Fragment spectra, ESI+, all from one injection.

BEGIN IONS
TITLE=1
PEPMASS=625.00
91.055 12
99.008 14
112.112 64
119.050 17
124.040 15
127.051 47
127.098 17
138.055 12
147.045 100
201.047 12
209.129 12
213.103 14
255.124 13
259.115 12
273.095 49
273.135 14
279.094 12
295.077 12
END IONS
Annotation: Reads as inorganic or metal-containing ion. A better scan would help confirm this. Estimated probability 0.78. Retention time: 2.6 min.

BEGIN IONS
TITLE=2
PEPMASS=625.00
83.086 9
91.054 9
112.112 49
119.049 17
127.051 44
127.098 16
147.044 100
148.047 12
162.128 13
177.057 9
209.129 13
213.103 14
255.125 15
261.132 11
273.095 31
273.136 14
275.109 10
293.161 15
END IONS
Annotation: Reads as inorganic or metal-containing ion. A better scan would help confirm this. Estimated probability 0.78. Retention time: 2.7 min.

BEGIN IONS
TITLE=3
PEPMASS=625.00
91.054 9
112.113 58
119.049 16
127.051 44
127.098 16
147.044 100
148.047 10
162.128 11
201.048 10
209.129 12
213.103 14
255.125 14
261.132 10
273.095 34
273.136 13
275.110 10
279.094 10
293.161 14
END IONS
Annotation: Reads as inorganic or metal-containing ion. A better scan would help confirm this. Estimated probability 0.78. Retention time: 2.7 min.

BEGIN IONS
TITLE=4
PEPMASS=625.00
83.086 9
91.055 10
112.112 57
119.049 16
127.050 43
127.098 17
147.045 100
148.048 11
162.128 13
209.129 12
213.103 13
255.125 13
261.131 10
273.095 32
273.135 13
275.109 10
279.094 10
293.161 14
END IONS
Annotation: Reads as inorganic or metal-containing ion. A better scan would help confirm this. Estimated probability 0.78. Retention time: 2.7 min.

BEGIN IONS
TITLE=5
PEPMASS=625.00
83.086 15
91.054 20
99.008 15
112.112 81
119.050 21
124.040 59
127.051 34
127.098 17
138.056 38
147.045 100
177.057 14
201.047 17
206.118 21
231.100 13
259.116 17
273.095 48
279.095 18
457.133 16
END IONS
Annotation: Reads as inorganic or metal-containing ion. A better scan would help confirm this. Estimated probability 0.78. Retention time: 2.6 min.

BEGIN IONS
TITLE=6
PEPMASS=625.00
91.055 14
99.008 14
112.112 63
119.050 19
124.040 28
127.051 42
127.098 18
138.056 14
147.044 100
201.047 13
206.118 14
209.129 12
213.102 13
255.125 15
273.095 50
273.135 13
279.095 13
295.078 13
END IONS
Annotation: Reads as inorganic or metal-containing ion. A better scan would help confirm this. Estimated probability 0.78. Retention time: 2.6 min.

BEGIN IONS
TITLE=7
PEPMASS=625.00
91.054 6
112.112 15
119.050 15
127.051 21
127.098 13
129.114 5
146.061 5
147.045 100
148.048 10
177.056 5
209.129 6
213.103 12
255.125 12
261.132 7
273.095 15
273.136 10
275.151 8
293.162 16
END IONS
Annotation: Reads as inorganic or metal-containing ion. A better scan would help confirm this. Estimated probability 0.78. Retention time: 2.7 min.

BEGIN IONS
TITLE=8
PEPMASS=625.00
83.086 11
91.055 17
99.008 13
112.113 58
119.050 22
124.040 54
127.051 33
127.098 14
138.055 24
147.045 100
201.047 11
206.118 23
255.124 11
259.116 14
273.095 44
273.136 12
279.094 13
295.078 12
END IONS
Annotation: Reads as inorganic or metal-containing ion. A better scan would help confirm this. Estimated probability 0.78. Retention time: 2.6 min.

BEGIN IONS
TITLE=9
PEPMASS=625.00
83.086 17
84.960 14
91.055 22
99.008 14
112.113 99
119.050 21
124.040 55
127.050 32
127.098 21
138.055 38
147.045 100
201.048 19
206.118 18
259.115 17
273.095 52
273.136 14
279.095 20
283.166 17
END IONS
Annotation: Reads as inorganic or metal-containing ion. A better scan would help confirm this. Estimated probability 0.78. Retention time: 2.6 min.

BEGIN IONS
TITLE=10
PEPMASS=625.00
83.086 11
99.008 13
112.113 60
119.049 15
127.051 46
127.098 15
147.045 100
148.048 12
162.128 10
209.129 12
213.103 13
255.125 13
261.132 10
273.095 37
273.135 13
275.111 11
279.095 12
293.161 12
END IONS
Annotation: Reads as inorganic or metal-containing ion. A better scan would help confirm this. Estimated probability 0.78. Retention time: 2.6 min.

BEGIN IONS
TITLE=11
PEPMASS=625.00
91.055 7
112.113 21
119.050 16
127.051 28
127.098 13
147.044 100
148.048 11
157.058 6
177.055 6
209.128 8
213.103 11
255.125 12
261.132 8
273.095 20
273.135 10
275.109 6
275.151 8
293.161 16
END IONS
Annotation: Reads as inorganic or metal-containing ion. A better scan would help confirm this. Estimated probability 0.78. Retention time: 2.7 min.

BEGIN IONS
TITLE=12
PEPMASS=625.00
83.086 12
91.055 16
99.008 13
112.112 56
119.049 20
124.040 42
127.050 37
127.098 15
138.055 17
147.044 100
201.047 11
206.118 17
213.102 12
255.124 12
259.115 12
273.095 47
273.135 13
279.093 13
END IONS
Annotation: Reads as inorganic or metal-containing ion. A better scan would help confirm this. Estimated probability 0.78. Retention time: 2.6 min.

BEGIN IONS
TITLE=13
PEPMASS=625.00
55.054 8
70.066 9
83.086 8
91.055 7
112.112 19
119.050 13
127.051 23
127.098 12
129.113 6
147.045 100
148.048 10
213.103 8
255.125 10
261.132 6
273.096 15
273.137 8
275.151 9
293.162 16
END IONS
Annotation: Reads as inorganic or metal-containing ion. A better scan would help confirm this. Estimated probability 0.78. Retention time: 2.7 min.

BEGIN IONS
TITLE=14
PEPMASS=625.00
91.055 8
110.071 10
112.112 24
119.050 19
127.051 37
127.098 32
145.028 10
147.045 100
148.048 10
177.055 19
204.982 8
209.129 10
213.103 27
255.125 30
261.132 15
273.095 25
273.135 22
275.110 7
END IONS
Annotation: Reads as inorganic or metal-containing ion. A better scan would help confirm this. Estimated probability 0.78. Retention time: 2.7 min.

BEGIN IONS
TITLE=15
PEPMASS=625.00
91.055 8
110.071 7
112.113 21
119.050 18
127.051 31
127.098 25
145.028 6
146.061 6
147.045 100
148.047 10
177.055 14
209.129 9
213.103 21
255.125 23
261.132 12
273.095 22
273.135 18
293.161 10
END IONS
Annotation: Reads as inorganic or metal-containing ion. A better scan would help confirm this. Estimated probability 0.78. Retention time: 2.7 min.

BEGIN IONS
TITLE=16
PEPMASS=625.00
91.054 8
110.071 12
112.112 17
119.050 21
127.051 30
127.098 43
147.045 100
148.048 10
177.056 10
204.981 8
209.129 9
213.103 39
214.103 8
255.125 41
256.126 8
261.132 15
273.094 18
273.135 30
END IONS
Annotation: Reads as inorganic or metal-containing ion. A better scan would help confirm this. Estimated probability 0.78. Retention time: 2.7 min.

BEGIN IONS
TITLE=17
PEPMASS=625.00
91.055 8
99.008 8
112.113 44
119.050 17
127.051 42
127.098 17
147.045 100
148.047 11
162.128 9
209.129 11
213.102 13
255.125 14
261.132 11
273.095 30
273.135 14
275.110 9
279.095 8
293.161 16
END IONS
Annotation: Reads as inorganic or metal-containing ion. A better scan would help confirm this. Estimated probability 0.78. Retention time: 2.7 min.

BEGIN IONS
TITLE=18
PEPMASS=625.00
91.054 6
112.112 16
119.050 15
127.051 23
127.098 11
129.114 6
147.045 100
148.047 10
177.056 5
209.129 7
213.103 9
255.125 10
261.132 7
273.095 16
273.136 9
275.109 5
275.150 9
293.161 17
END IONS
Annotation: Reads as inorganic or metal-containing ion. A better scan would help confirm this. Estimated probability 0.78. Retention time: 2.7 min.

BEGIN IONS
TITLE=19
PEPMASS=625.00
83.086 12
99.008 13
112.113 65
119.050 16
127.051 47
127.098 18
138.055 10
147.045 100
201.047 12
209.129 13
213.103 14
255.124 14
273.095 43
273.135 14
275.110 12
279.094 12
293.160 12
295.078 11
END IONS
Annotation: Reads as inorganic or metal-containing ion. A better scan would help confirm this. Estimated probability 0.78. Retention time: 2.6 min.

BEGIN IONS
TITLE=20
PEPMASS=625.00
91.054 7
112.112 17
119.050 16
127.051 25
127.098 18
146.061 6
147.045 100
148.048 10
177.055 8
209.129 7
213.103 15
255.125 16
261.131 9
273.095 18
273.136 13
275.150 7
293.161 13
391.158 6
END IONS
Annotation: Reads as inorganic or metal-containing ion. A better scan would help confirm this. Estimated probability 0.78. Retention time: 2.7 min.

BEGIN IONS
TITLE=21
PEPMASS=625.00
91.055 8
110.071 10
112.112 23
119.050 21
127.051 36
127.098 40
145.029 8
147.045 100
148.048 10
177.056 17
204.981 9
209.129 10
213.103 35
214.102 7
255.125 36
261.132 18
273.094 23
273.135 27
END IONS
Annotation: Reads as inorganic or metal-containing ion. A better scan would help confirm this. Estimated probability 0.78. Retention time: 2.7 min.

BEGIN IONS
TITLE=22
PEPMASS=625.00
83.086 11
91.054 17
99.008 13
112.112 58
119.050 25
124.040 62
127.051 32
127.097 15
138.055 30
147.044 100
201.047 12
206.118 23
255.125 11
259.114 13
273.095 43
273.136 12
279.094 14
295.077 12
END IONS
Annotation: Reads as inorganic or metal-containing ion. A better scan would help confirm this. Estimated probability 0.78. Retention time: 2.6 min.

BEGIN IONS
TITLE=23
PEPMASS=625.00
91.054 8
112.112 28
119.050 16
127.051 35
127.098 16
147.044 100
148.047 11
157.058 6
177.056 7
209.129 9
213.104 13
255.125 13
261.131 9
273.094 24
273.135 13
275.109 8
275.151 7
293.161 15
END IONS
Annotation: Reads as inorganic or metal-containing ion. A better scan would help confirm this. Estimated probability 0.78. Retention time: 2.7 min.

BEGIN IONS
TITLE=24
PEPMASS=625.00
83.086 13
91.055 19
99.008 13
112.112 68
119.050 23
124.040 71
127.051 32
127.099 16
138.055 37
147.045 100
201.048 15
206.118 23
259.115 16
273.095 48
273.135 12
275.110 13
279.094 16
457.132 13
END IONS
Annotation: Reads as inorganic or metal-containing ion. A better scan would help confirm this. Estimated probability 0.78. Retention time: 2.6 min.

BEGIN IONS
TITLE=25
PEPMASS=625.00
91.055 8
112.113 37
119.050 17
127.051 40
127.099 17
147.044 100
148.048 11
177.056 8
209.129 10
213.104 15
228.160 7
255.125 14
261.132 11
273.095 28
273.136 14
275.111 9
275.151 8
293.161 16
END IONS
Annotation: Reads as inorganic or metal-containing ion. A better scan would help confirm this. Estimated probability 0.78. Retention time: 2.7 min.

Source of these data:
Source given for the study: cover crops
Preparation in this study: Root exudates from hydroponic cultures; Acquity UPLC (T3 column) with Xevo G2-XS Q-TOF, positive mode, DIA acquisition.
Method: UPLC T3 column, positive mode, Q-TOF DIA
Material: root exudate
Setting: hydroponic
Study: CoverCrop RootExudates LCMS/MS DIA
